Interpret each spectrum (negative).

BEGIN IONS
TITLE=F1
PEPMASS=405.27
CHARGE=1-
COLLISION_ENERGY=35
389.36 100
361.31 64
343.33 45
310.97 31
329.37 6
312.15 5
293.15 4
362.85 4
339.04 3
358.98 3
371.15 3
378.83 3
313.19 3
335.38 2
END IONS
Ion formula probably C21H41O5S-. The call may need more than this one scan. RT 70.8 min.

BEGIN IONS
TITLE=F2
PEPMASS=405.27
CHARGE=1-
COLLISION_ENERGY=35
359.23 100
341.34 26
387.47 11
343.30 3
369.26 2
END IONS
Ion formula probably C21H41O5S-. The call may need more than this one scan. RT 72.1 min.

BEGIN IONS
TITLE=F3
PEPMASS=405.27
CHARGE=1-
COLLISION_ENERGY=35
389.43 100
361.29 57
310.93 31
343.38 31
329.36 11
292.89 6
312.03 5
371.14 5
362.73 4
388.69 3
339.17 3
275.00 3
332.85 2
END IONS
Ion formula probably C21H41O5S-. The call may need more than this one scan. RT 72.6 min.

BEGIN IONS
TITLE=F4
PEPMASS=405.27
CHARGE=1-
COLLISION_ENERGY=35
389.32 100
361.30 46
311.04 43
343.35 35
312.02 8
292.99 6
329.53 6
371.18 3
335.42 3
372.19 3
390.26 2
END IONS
Ion formula probably C21H41O5S-. The call may need more than this one scan. RT 72.6 min.

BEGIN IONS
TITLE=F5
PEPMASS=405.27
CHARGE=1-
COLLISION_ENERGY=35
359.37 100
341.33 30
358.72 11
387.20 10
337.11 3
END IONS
Ion formula probably C21H41O5S-. A better scan would help confirm this. RT 74.1 min.

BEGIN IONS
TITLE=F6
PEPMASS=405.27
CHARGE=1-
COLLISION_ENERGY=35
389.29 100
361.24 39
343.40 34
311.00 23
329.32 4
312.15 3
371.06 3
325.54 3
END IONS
Ion formula probably C21H41O5S-. A better scan would help confirm this. RT 74.3 min.

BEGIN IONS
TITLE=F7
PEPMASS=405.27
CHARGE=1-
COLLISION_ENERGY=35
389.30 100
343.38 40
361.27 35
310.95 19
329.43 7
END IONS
Ion formula probably C21H41O5S-. A better scan would help confirm this. RT 74.3 min.

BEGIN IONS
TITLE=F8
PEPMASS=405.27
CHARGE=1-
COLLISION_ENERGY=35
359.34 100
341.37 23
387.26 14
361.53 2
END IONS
Ion formula probably C21H41O5S-. The call may need more than this one scan. RT 74.7 min.

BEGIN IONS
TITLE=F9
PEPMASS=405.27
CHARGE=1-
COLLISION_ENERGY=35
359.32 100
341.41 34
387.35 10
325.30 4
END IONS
Ion formula probably C21H41O5S-. The call may need more than this one scan. RT 74.7 min.

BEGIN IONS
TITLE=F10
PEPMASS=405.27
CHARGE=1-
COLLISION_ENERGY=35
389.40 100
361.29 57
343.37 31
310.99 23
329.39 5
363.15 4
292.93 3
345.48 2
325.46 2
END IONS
Ion formula probably C21H41O5S-. The call may need more than this one scan. RT 75.0 min.

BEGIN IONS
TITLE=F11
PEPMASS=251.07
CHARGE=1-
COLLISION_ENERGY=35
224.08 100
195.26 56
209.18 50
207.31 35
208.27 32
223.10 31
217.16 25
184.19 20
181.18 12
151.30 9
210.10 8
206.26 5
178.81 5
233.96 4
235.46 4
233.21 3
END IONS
The ion is C16H11O3-. A better scan would help confirm this. RT 75.0 min.

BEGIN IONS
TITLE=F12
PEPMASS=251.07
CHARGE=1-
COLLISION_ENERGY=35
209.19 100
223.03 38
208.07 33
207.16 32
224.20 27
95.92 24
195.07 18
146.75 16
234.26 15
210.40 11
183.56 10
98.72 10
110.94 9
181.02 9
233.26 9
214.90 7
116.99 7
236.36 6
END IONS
The ion is C16H11O3-. A better scan would help confirm this. RT 75.0 min.

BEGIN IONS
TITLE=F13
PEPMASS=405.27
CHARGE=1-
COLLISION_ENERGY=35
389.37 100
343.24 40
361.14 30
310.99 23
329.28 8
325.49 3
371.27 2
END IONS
Ion formula probably C21H41O5S-. The call may need more than this one scan. RT 76.2 min.

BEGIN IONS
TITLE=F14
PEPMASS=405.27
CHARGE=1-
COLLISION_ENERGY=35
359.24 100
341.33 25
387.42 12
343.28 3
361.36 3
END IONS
Ion formula probably C21H41O5S-. The call may need more than this one scan. RT 76.5 min.

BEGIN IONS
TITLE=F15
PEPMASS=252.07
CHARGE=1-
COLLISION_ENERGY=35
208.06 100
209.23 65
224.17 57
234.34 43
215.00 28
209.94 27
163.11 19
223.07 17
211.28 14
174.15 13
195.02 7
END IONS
Ion formula probably C16H11O3-. What was isolated is the M+1 isotope of that ion. RT 77.0 min.

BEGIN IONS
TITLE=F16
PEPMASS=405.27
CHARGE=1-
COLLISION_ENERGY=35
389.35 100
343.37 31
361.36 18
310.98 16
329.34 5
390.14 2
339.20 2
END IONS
Ion formula probably C21H41O5S-. The call may need more than this one scan. RT 77.4 min.

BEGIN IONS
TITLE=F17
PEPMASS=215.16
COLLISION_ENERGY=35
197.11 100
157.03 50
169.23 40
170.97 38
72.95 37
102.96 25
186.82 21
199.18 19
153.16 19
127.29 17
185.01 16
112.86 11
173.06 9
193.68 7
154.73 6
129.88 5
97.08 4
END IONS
Ion formula probably C12H23O3-. The call may need more than this one scan. RT 78.4 min.

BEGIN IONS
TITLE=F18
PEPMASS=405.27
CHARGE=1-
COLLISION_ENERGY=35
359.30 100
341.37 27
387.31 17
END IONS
Ion formula probably C21H41O5S-. The call may need more than this one scan. RT 79.5 min.

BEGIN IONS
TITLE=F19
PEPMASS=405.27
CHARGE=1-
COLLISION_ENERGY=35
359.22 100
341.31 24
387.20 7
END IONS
Ion formula probably C21H41O5S-. The call may need more than this one scan. RT 79.6 min.

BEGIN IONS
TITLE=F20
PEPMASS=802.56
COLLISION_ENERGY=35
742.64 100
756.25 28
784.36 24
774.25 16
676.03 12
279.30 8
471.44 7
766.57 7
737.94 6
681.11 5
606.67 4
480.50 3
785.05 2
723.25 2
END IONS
Ion formula probably C43H81NO10P-. The call may need more than this one scan. RT 79.8 min.

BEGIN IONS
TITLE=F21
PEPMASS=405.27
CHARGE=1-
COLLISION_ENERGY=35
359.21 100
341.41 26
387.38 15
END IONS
Ion formula probably C21H41O5S-. The call may need more than this one scan. RT 80.1 min.

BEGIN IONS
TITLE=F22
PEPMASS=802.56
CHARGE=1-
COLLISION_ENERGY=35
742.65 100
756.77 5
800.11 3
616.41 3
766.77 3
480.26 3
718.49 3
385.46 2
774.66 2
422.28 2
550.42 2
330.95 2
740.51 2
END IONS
Ion formula probably C43H81NO10P-. The call may need more than this one scan. RT 83.0 min.

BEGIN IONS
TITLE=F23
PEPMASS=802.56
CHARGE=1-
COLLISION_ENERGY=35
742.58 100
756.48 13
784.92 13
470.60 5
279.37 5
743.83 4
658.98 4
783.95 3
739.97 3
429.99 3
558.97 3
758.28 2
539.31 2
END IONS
Ion formula probably C43H81NO10P-. The call may need more than this one scan. RT 83.5 min.

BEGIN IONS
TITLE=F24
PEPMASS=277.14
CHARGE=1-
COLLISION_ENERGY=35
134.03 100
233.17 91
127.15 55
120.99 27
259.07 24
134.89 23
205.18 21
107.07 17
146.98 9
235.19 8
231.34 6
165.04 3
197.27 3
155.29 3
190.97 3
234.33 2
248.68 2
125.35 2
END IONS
Ion formula probably C16H21O4-. A better scan would help confirm this. RT 85.1 min.

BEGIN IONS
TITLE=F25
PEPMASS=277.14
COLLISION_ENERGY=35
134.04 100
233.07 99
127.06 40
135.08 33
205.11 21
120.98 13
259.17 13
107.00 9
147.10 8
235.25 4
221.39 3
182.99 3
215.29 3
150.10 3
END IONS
Ion formula probably C16H21O4-. A better scan would help confirm this. RT 85.1 min.

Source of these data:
MS platform: LTQ-FT (Thermo Fisher Scientific)
Sample: blank injection
Data set: LC-MS analysis of parsley
